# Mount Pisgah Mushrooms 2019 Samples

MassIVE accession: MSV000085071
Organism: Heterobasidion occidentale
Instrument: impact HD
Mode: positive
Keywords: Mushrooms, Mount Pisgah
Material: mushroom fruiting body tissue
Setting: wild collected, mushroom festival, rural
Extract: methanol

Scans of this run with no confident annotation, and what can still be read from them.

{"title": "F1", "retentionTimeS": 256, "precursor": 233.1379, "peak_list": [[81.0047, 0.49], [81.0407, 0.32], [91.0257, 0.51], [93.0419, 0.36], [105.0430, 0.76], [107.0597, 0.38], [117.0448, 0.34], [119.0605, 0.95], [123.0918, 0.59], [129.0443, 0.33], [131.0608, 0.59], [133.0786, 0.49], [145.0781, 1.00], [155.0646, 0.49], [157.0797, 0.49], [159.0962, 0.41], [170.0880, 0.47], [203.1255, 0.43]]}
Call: By mass alone: 129.0443 C8H5N2+, 123.0918 C7H11N2+, 119.0605 C7H7N2+, 117.0448 C7H5N2+, 107.0597 C6H7N2+.

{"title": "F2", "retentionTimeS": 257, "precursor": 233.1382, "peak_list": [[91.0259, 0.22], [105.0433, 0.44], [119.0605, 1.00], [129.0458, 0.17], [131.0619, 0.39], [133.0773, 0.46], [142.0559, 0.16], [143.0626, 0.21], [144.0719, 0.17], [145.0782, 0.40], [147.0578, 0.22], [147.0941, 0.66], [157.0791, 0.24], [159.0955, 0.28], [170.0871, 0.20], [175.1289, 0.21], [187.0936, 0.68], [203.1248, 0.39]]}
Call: By mass alone: 119.0605 C7H7N2+.

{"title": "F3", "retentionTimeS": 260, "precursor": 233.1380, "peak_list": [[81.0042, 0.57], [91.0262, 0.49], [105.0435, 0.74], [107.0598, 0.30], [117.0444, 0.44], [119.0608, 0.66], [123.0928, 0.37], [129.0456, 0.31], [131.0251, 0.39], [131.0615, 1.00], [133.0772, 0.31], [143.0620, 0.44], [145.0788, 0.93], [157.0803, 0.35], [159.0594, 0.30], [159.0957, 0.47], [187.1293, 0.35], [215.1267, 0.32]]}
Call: Neutral losses: H2O to 215.1267. By mass alone: 117.0444 C7H5N2+, 107.0598 C6H7N2+.

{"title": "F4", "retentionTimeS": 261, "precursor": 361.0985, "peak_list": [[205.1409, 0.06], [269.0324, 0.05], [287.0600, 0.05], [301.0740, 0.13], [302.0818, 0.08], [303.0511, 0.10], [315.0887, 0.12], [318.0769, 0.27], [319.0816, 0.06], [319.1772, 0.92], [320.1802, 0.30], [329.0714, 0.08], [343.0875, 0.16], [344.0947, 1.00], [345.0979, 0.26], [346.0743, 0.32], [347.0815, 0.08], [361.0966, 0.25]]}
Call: Probably not a sample metabolite as such: iron adduct ion, FeC17H23NO4+.

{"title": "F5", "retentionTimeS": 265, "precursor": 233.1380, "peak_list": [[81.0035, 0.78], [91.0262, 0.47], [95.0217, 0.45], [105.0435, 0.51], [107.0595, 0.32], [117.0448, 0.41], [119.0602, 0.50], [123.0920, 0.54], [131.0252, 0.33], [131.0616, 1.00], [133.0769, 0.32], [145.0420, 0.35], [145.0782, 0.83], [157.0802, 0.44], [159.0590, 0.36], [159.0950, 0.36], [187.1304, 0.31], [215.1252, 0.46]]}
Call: By mass alone: 123.0920 C7H11N2+, 119.0602 C7H7N2+, 117.0448 C7H5N2+.

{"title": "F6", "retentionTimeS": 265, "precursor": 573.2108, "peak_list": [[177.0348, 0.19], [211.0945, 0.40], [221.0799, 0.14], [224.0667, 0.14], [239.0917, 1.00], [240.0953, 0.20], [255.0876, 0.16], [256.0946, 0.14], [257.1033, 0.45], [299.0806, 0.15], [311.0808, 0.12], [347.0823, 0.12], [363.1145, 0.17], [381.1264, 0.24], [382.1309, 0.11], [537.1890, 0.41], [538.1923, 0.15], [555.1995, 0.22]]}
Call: Neutral losses: H2O to 555.1995, 2 H2O to 537.1890.

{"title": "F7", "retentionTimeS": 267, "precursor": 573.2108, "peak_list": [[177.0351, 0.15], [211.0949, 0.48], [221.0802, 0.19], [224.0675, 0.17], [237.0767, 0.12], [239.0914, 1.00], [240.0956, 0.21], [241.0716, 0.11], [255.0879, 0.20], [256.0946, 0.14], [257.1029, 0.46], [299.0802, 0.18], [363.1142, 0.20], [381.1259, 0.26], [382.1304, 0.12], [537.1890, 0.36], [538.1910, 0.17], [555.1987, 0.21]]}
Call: Neutral losses: H2O to 555.1987, 2 H2O to 537.1890.

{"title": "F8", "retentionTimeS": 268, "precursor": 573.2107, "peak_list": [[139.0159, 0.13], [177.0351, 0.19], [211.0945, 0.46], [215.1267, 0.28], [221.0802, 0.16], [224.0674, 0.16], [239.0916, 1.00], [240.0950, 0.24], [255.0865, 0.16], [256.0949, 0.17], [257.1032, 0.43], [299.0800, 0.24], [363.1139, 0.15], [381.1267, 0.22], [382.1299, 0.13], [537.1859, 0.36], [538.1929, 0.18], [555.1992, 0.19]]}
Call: Neutral losses: H2O to 555.1992.

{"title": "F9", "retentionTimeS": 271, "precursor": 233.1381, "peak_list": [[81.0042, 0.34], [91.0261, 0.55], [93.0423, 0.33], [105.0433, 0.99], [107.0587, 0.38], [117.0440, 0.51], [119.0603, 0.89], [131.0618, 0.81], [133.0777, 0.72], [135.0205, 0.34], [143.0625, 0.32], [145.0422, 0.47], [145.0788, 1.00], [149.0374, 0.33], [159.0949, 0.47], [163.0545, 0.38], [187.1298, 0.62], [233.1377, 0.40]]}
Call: By mass alone: 119.0603 C7H7N2+, 117.0440 C7H5N2+.

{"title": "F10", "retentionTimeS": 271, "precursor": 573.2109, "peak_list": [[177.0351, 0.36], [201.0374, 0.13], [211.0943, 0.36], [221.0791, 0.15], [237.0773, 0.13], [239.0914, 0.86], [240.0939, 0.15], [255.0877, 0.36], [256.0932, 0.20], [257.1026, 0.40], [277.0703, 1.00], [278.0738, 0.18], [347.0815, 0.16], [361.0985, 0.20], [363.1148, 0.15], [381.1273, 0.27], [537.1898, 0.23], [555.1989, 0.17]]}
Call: Neutral losses: H2O to 555.1989, 2 H2O to 537.1898.

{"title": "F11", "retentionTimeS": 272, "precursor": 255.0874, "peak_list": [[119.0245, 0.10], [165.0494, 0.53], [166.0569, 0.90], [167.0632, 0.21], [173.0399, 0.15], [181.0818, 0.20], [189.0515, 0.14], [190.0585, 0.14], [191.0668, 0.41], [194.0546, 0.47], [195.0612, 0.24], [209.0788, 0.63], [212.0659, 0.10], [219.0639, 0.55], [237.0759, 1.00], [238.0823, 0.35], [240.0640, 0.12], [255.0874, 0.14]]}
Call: Ion C12H15O6+, likely [M+H]+ of C12H14O6; structure open. Some main peaks are unassigned, so the spectrum may be mixed.

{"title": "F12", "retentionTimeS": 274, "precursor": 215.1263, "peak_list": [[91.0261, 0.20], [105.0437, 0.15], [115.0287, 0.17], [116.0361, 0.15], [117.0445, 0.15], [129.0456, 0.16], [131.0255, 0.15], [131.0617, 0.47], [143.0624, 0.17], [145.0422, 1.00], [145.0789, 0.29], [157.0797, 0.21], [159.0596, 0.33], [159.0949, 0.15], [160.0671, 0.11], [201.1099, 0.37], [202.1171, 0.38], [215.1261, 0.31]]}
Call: No confident match or formula.

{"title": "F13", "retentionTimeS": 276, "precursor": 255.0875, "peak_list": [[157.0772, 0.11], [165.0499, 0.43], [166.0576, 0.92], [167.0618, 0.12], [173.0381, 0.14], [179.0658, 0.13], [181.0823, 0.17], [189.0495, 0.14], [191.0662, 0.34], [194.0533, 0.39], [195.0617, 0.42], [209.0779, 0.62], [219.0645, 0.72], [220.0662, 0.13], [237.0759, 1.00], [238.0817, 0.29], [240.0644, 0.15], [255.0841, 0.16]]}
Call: Ion C12H15O6+, likely [M+H]+ of C12H14O6; structure open. Some main peaks are unassigned, so the spectrum may be mixed.

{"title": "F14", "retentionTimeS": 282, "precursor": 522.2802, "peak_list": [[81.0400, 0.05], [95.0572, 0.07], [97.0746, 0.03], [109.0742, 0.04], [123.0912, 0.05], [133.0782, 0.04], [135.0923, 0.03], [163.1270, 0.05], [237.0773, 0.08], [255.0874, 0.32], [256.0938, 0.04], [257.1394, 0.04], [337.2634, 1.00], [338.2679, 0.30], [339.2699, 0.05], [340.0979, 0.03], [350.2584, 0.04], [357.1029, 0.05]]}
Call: Formula candidates: C24H41N3NaO8+ (74% of fragment height).

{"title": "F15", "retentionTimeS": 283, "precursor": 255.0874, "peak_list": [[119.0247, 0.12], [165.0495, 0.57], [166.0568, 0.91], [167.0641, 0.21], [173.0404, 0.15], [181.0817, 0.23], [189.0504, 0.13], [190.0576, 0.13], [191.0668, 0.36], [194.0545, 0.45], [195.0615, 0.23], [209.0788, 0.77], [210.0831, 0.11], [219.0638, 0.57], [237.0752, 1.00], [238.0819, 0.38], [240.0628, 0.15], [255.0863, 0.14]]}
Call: Ion C12H15O6+, likely [M+H]+ of C12H14O6; structure open. Some main peaks are unassigned, so the spectrum may be mixed.

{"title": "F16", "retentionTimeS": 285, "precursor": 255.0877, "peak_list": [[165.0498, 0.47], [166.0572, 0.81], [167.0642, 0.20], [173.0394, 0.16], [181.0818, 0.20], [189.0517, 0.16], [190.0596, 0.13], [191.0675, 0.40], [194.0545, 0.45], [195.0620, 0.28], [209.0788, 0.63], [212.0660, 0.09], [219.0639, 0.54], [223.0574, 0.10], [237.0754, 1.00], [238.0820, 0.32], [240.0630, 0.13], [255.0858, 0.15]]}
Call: Ion C12H15O6+, likely [M+H]+ of C12H14O6; structure open. Some main peaks are unassigned, so the spectrum may be mixed.

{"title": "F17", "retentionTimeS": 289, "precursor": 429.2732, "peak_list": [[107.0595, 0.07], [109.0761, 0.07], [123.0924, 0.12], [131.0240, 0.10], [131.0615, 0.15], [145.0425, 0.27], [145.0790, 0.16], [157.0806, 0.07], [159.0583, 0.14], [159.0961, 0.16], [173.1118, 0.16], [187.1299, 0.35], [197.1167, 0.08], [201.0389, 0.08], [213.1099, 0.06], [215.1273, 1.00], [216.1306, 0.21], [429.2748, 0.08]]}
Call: By mass alone: 123.0924 C7H11N2+, 109.0761 C6H9N2+, 107.0595 C6H7N2+.

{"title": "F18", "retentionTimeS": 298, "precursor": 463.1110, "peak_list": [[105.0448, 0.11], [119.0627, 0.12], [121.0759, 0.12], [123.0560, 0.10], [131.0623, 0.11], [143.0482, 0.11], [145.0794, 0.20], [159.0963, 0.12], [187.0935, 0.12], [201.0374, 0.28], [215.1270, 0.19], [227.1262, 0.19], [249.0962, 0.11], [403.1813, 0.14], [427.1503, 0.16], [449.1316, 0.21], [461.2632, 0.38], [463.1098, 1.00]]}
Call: By mass alone: 121.0759 C7H9N2+, 105.0448 C6H5N2+.

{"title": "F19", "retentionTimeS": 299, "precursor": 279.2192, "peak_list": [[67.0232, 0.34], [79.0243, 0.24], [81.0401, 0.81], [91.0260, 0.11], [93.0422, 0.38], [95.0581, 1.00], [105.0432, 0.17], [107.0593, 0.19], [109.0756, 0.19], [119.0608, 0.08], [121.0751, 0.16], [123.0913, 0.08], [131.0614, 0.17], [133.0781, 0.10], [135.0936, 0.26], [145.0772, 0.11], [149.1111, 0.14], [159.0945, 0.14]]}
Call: By mass alone: 123.0913 C7H11N2+, 119.0608 C7H7N2+, 109.0756 C6H9N2+.

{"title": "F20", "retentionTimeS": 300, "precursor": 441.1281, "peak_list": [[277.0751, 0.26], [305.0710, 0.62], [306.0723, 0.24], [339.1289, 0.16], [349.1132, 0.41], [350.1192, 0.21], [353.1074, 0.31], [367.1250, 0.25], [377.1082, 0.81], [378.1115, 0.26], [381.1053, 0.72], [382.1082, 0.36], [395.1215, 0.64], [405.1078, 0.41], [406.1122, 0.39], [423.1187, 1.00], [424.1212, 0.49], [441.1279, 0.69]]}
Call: Neutral losses: CH2O2 to 395.1215, C2H4O2 to 381.1053. Formula candidates: C21H26N2NaO3S2+ (86% of fragment height).

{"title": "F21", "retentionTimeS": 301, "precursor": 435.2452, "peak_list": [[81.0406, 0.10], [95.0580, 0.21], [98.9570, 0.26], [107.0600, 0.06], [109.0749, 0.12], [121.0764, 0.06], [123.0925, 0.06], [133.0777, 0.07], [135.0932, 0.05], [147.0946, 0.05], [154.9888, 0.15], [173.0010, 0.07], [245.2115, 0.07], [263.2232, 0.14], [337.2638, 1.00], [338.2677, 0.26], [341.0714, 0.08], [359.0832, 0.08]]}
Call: By mass alone: 123.0925 C7H11N2+, 121.0764 C7H9N2+, 107.0600 C6H7N2+.

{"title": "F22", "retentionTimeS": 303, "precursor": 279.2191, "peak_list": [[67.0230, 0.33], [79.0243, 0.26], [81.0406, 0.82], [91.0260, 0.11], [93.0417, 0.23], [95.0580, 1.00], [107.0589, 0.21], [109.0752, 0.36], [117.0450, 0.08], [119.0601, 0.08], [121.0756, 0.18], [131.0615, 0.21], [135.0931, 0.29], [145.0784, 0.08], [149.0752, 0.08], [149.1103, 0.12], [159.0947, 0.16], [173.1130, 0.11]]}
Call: By mass alone: 121.0756 C7H9N2+, 119.0601 C7H7N2+.

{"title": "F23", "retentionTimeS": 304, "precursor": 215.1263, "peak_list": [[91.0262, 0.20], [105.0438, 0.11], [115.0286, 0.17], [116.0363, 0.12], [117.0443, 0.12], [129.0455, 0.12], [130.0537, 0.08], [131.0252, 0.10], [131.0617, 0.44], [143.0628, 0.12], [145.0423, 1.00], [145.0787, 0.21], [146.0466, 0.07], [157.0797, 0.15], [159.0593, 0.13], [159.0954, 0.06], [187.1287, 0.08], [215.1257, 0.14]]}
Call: Unknown.

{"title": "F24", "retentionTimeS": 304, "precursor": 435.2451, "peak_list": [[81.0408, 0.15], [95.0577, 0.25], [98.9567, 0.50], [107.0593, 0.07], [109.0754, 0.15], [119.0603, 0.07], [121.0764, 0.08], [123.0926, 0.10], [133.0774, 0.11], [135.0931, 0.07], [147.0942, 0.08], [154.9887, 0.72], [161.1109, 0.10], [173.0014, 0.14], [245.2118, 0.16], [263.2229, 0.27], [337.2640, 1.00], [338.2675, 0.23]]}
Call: By mass alone: 121.0764 C7H9N2+, 119.0603 C7H7N2+, 109.0754 C6H9N2+.

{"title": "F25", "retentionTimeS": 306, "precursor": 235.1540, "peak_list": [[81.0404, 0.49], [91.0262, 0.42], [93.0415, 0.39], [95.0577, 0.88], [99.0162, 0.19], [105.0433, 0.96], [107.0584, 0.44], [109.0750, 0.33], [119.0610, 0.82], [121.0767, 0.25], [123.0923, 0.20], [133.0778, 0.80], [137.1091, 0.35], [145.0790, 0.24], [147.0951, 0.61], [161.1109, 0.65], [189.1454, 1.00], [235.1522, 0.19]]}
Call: By mass alone: 123.0923 C7H11N2+.
